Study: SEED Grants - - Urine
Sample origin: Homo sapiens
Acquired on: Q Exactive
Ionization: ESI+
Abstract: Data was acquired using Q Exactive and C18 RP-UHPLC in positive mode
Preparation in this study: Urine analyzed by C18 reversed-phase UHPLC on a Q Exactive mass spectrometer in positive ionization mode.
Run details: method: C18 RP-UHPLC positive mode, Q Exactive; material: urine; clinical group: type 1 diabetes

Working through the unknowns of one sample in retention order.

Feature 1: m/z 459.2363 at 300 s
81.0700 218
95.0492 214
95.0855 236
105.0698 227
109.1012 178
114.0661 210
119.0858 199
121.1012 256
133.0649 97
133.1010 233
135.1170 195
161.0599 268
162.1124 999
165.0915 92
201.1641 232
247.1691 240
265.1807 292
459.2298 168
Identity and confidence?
Fragment formulas: 265.1807 C16H25O3+, 161.0599 C10H9O2+. Tentative composition C26H35O7+. Estimated probability 0.86.

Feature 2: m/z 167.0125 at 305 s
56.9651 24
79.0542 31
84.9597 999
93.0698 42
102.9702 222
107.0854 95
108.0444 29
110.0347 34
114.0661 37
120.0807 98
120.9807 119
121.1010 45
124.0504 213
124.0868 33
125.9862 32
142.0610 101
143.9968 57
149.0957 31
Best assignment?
Likely inorganic or metal-containing ion. A better scan would help confirm this. Estimated probability 0.78.

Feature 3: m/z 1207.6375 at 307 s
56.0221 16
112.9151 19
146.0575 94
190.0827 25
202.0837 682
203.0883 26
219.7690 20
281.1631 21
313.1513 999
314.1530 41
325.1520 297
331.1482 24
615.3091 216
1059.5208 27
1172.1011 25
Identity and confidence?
Tentative composition C66H88N8NaO12+. Estimated probability 0.58.
Chance of each structure for C33H44N4O6 [2M+Na]+: 0.30 Urobilinogen, CCC1=C(C)C(Cc2[nH]c(Cc3[nH]c(CC4NC(=O)C(C)=C4CC)c(C)c3CCC(=O)O)c(CCC(=O)O)c2C)NC1=O | 0.70 not listed
